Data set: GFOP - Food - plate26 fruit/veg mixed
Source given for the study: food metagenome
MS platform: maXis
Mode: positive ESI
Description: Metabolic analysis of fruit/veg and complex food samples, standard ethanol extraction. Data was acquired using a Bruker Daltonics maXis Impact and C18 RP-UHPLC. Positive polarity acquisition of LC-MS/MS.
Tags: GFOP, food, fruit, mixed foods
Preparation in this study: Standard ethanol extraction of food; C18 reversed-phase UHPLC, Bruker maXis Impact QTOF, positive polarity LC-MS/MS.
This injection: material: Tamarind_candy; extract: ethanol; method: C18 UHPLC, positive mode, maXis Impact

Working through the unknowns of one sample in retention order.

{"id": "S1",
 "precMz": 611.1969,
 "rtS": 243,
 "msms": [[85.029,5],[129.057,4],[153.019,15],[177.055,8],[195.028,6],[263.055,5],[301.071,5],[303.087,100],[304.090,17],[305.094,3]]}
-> [M+H]+ of C28H34O15; a weak lead is Hesperidin, COc1ccc(C2CC(=O)c3c(O)cc(OC4OC(COC5OC(C)C(O)C(O)C5O)C(O)C(O)C4O)cc3O2)cc1O or something close to it. Likely class: Flavonoids. (p = 0.52).
Fragment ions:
303.087 = C16H15O6+
301.071 = C16H13O6+
263.055 = C13H11O6+
195.028 = C9H7O5+
177.055 = C10H9O3+
153.019 = C7H5O4+
85.029 = C4H5O2+
Structure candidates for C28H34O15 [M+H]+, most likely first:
52% Hesperidin, COc1ccc(C2CC(=O)c3c(O)cc(OC4OC(COC5OC(C)C(O)C(O)C5O)C(O)C(O)C4O)cc3O2)cc1O
15% Neohesperidin, COc1ccc(C2CC(=O)c3c(O)cc(OC4OC(CO)C(O)C(O)C4OC4OC(C)C(O)C(O)C4O)cc3O2)cc1O
33% other

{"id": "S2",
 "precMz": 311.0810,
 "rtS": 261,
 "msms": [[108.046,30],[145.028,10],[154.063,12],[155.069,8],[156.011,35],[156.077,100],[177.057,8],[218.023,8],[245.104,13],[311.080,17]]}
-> [M+H]+ of C12H14N4O4S, probably Sulfadimethoxine, COc1cc(NS(=O)(=O)c2ccc(N)cc2)nc(OC)n1. Likely class: Benzene and substituted derivatives. (p = 0.77).
Fragment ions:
311.080 = C12H15N4O4S+ precursor
245.104 = C12H13N4O2+ (loss of H2O2S)
218.023 = C6H8N3O4S+ from *S(=O)(=O)Nc1cc(OC)nc(OC)n1
156.077 = C6H10N3O2+ from *Nc1cc(OC)nc(OC)n1
156.011 = C4H4N4OS+•
154.063 = C8H10O3+•
145.028 = C9H5O2+
Structure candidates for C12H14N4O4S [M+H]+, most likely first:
77% Sulfadimethoxine, COc1cc(NS(=O)(=O)c2ccc(N)cc2)nc(OC)n1
9% sulphamoprine, COc1cc(OC)nc(NS(=O)(=O)c2ccc(N)cc2)n1
5% Sulfadoxine, COc1ncnc(NS(=O)(=O)c2ccc(N)cc2)c1OC
9% other

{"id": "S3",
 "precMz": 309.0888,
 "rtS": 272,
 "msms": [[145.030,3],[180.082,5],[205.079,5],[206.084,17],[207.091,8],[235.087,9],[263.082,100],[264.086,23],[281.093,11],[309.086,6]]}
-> [M+H]+ of C17H12N2O4, probably Flazin, O=C(O)c1cc2c([nH]c3ccccc32)c(-c2ccc(CO)o2)n1. Likely class: Harmala alkaloids. (p = 0.81).
Fragment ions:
309.086 = C17H13N2O4+ precursor
281.093 = C16H13N2O3+ (loss of CO)
263.082 = C16H11N2O2+ (loss of CH2O2)
235.087 = C15H11N2O+ (loss of C2H2O3)
207.091 = C14H11N2+
206.084 = C14H10N2+•
180.082 = C13H10N+
Structure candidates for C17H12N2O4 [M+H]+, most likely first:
81% Flazin, O=C(O)c1cc2c([nH]c3ccccc32)c(-c2ccc(CO)o2)n1
19% other

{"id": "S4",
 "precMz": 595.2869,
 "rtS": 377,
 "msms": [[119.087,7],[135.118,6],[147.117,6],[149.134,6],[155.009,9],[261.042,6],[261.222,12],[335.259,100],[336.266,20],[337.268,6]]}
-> Probably LPI 18:3, C27H47O12P, as [M+H]+. (p = 0.77).
Fragment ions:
336.266 = C21H36O3+•
335.259 = C21H35O3+
261.222 = C18H29O+
149.134 = C11H17+
147.117 = C11H15+
135.118 = C10H15+
119.087 = C9H11+

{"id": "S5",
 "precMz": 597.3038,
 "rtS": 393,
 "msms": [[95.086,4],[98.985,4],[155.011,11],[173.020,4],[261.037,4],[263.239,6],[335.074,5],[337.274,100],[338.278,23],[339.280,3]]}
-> A weak lead: LPI 18:2, C27H49O12P, [M+H]+. (p = 0.67).
Fragment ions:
337.274 = C21H37O3+
335.074 = C9H20O11P+
263.239 = C18H31O+
155.011 = C3H8O5P+

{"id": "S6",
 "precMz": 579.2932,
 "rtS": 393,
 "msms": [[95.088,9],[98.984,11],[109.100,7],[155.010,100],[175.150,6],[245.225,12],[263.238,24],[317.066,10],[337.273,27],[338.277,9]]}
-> Ion formula C27H48O11P+; adduct and structure open. This ion alone may not settle the call.

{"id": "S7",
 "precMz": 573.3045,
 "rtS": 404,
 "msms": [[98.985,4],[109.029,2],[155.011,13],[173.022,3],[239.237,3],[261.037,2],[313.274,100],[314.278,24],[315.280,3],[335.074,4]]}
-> Probably LPI 16:0, C25H49O12P, as [M+H]+. (p = 0.90).
Fragment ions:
313.274 = C19H37O3+
155.011 = C3H8O5P+
98.985 = H4O4P+

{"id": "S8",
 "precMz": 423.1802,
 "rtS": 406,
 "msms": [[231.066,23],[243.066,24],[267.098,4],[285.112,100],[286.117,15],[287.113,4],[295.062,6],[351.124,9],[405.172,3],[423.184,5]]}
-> Tentative composition C25H27O6+. (p = 0.73).
Fragment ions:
423.184 = C25H27O6+ precursor
351.124 = C21H19O5+ (loss of C4H8O)
295.062 = C17H11O5+
285.112 = C17H17O4+
243.066 = C14H11O4+
231.066 = C13H11O4+
Structure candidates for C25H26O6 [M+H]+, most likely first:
11% C=C(C)C(O)Cc1c2c(c(O)c3c1OC(c1ccc(O)cc1)CC3=O)C=CC(C)(C)O2
4% CC1(C)C=Cc2c(O)c3c(c(CC4OC4(C)C)c2O1)OC(c1ccc(O)cc1)CC3=O
4% C=C(C)C(O)Cc1c2c(c(O)c3c1OC(c1ccccc1)C(O)C3=O)C=CC(C)(C)O2
81% other

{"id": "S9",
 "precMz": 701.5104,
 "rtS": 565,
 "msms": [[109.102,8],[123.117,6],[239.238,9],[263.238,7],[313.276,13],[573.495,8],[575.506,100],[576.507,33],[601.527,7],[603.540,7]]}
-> [M+H]+ of C39H73O8P; a weak lead is 1-palmitoyl-2-linoleoyl-glycero-3-phosphoethanol, CCCCCC=CCC=CCCCCCCCC(=O)OC(COC(=O)CCCCCCCCCCCCCCC)COP(=O)(O)OCC or something close to it. Likely class: Glycerophospholipids. (p = 0.55).
Fragment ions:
575.506 = C37H67O4+
263.238 = C18H31O+
239.238 = C16H31O+
123.117 = C9H15+
109.102 = C8H13+
Structure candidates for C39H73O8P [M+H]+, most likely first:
55% 1-palmitoyl-2-linoleoyl-glycero-3-phosphoethanol, CCCCCC=CCC=CCCCCCCCC(=O)OC(COC(=O)CCCCCCCCCCCCCCC)COP(=O)(O)OCC
13% CCCCCC=CCC=CCCCCCCCC(=O)OCC(COP(=O)(O)OCC)OC(=O)CCCCCCCCCCCCCCC
3% CCCCCC=CCC=CCCCCCCCC(=O)OC(COC(=O)C(C)CCCCCCCCCCCCC)COP(=O)(O)OCC
29% other

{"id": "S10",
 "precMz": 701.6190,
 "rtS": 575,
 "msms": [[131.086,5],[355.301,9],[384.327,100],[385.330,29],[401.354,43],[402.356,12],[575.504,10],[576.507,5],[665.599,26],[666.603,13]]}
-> Tentative composition C44H81N2O4+. Likely class: Fatty Acyls. (p = 0.67).
Fragment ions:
665.599 = C44H77N2O2+ (loss of 2 H2O)
575.504 = C37H67O4+
401.354 = C26H45N2O+
384.327 = C26H42NO+
355.301 = C25H39O+
131.086 = C10H11+
Structure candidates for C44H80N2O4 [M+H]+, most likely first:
28% CCCCCCC(O)CCCCCCCCCCC(=O)NCc1cccc(CNC(=O)CCCCCCCCCCC(O)CCCCCC)c1
17% CCCCCCC(O)CCCCCCCCCCC(=O)NCc1ccc(CNC(=O)CCCCCCCCCCC(O)CCCCCC)cc1
3% CCCCCCCC(O)CCCCCCCCCC(=O)NCc1cccc(CNC(=O)CCCCCCCCCC(O)CCCCCCC)c1
52% other

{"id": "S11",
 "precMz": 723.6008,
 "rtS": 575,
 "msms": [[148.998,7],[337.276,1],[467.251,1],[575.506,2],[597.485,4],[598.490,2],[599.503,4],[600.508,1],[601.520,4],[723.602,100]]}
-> Tentative composition C44H80N2NaO4+. This ion alone may not settle the call. (p = 0.71).
Fragment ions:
723.602 = C44H80N2NaO4+ precursor
597.485 = C37H66NaO4+
575.506 = C37H67O4+
337.276 = C21H37O3+

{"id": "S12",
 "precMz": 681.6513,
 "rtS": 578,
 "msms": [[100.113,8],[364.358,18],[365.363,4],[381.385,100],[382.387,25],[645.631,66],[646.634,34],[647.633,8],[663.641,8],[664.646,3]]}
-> [M+H]+ of C42H84N2O4; a weak lead is CCCCCCC(O)CCCCCCCCCCC(=O)NCCCCCCNC(=O)CCCCCCCCCCC(O)CCCCCC or something close to it. Likely class: Fatty Acyls. (p = 0.51).
Fragment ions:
663.641 = C42H83N2O3+ (loss of H2O)
645.631 = C42H81N2O2+ (loss of 2 H2O)
381.385 = C24H49N2O+
364.358 = C24H46NO+
100.113 = C6H14N+
Structure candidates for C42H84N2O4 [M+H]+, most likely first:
51% CCCCCCC(O)CCCCCCCCCCC(=O)NCCCCCCNC(=O)CCCCCCCCCCC(O)CCCCCC
4% CCCCCCCCC(O)CCCCCCCCC(=O)NCCCCCCNC(=O)CCCCCCCCC(O)CCCCCCCC
45% other

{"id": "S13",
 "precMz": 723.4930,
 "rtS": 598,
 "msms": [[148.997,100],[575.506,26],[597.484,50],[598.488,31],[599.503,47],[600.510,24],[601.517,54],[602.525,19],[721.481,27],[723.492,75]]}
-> [M+Na]+ of C39H73O8P; a weak lead is 1-palmitoyl-2-linoleoyl-glycero-3-phosphoethanol, CCCCCC=CCC=CCCCCCCCC(=O)OC(COC(=O)CCCCCCCCCCCCCCC)COP(=O)(O)OCC or something close to it. This ion alone may not settle the call. (p = 0.54).
Fragment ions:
723.492 = C39H73NaO8P+ precursor
601.517 = C37H70NaO4+
599.503 = C37H68NaO4+
575.506 = C37H67O4+
148.997 = C2H7NaO4P+

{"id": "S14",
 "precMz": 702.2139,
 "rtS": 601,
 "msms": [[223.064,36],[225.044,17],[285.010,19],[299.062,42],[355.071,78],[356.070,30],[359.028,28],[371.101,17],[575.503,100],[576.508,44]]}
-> Likely siloxane background ion. This scan alone may not settle the call. (p = 0.93)

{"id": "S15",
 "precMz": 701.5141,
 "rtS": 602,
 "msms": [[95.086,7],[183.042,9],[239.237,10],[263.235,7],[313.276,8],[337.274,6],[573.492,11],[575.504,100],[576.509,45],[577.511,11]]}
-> [M+H]+ of C39H73O8P; a weak lead is 1-palmitoyl-2-linoleoyl-glycero-3-phosphoethanol, CCCCCC=CCC=CCCCCCCCC(=O)OC(COC(=O)CCCCCCCCCCCCCCC)COP(=O)(O)OCC or something close to it. Likely class: Glycerophospholipids. (p = 0.55).
Fragment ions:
575.504 = C37H67O4+
573.492 = C37H65O4+
337.274 = C21H37O3+
239.237 = C16H31O+
183.042 = C5H12O5P+
95.086 = C7H11+
Structure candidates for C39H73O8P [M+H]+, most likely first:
55% 1-palmitoyl-2-linoleoyl-glycero-3-phosphoethanol, CCCCCC=CCC=CCCCCCCCC(=O)OC(COC(=O)CCCCCCCCCCCCCCC)COP(=O)(O)OCC
13% CCCCCC=CCC=CCCCCCCCC(=O)OCC(COP(=O)(O)OCC)OC(=O)CCCCCCCCCCCCCCC
3% CCCCCC=CCC=CCCCCCCCC(=O)OC(COC(=O)C(C)CCCCCCCCCCCCC)COP(=O)(O)OCC
29% other

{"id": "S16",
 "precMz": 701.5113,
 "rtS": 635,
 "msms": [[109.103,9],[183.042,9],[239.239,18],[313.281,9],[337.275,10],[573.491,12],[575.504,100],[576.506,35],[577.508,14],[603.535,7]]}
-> [M+H]+ of C39H73O8P; a weak lead is 1-palmitoyl-2-linoleoyl-glycero-3-phosphoethanol, CCCCCC=CCC=CCCCCCCCC(=O)OC(COC(=O)CCCCCCCCCCCCCCC)COP(=O)(O)OCC or something close to it. Likely class: Glycerophospholipids. (p = 0.55).
Fragment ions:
603.535 = C39H71O4+ (loss of H3PO4)
575.504 = C37H67O4+
573.491 = C37H65O4+
337.275 = C21H37O3+
183.042 = C5H12O5P+
Structure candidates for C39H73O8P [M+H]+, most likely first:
55% 1-palmitoyl-2-linoleoyl-glycero-3-phosphoethanol, CCCCCC=CCC=CCCCCCCCC(=O)OC(COC(=O)CCCCCCCCCCCCCCC)COP(=O)(O)OCC
13% CCCCCC=CCC=CCCCCCCCC(=O)OCC(COP(=O)(O)OCC)OC(=O)CCCCCCCCCCCCCCC
3% CCCCCC=CCC=CCCCCCCCC(=O)OC(COC(=O)C(C)CCCCCCCCCCCCC)COP(=O)(O)OCC
29% other

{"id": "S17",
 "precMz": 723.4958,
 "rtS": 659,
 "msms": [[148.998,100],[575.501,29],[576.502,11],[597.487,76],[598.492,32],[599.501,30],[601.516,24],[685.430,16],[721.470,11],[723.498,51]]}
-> [M+Na]+ of C39H73O8P; a weak lead is CCCCCC=CCC=CCCCCCCCC(=O)OCC(COP(=O)(O)OCC)OC(=O)CCCCCCCCCCCCCCC or something close to it. Likely class: Glycerophospholipids. (p = 0.52).
Fragment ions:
723.498 = C39H73NaO8P+ precursor
601.516 = C37H70NaO4+
599.501 = C37H68NaO4+
575.501 = C35H68NaO4+
148.998 = C2H7NaO4P+
Structure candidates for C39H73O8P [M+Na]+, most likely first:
30% 1-palmitoyl-2-linoleoyl-glycero-3-phosphoethanol, CCCCCC=CCC=CCCCCCCCC(=O)OC(COC(=O)CCCCCCCCCCCCCCC)COP(=O)(O)OCC
20% CCCCCC=CCC=CCCCCCCCC(=O)OCC(COP(=O)(O)OCC)OC(=O)CCCCCCCCCCCCCCC
4% CCCCCC=CCC=CCCCCCCCC(=O)OC(COC(=O)C(C)CCCCCCCCCCCCC)COP(=O)(O)OCC
46% other

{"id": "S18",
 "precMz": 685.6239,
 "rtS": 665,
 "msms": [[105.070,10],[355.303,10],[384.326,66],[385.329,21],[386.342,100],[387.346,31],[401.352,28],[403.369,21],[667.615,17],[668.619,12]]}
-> Tentative composition C44H81N2O3+. (p = 0.59).
Fragment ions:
667.615 = C44H79N2O2+ (loss of H2O)
403.369 = C26H47N2O+
401.352 = C26H45N2O+
386.342 = C26H44NO+
384.326 = C26H42NO+
105.070 = C8H9+
Structure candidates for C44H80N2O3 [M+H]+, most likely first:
26% CCCCCCCCCCCCCCCCCC(=O)NCc1cccc(CNC(=O)CCCCCCCCCCC(O)CCCCCC)c1
74% other

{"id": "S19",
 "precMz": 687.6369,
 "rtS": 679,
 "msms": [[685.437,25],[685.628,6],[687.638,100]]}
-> Ion formula C42H84N2NaO3+; adduct and structure open. This ion alone may not settle the call.

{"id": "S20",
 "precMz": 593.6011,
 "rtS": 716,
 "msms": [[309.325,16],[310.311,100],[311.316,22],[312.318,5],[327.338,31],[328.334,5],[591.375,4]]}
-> [M+H]+ of C38H76N2O2; probably CCCCCCCCCCCCCCCCCC(=O)NCCNC(=O)CCCCCCCCCCCCCCCCC or a near isomer. Likely class: Fatty Acyls. (p = 0.75).
Fragment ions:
327.338 = C20H43N2O+
310.311 = C20H40NO+
Structure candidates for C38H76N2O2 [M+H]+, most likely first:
75% CCCCCCCCCCCCCCCCCC(=O)NCCNC(=O)CCCCCCCCCCCCCCCCC
25% other

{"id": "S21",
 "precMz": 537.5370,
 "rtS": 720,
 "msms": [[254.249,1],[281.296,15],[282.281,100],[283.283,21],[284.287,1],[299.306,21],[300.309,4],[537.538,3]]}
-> [M+H]+ of C34H68N2O2; a weak lead is N-[2-(hexadecanoylamino)ethyl]hexadecanamide, CCCCCCCCCCCCCCCC(=O)NCCNC(=O)CCCCCCCCCCCCCCC or something close to it. Likely class: Fatty Acyls. (p = 0.68).
Fragment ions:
537.538 = C34H69N2O2+ precursor
299.306 = C18H39N2O+
282.281 = C18H36NO+
281.296 = C18H37N2+
Structure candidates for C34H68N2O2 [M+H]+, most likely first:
68% N-[2-(hexadecanoylamino)ethyl]hexadecanamide, CCCCCCCCCCCCCCCC(=O)NCCNC(=O)CCCCCCCCCCCCCCC
32% other

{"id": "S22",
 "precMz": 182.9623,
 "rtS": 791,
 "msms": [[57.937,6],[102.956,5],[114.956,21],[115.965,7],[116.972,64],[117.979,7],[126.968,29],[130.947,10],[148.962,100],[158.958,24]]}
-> Likely inorganic or metal-containing ion. (p = 0.80)

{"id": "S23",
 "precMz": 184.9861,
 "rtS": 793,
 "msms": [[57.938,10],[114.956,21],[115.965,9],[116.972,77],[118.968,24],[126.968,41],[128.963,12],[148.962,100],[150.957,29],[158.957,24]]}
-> Likely inorganic or metal-containing ion. (p = 0.80)
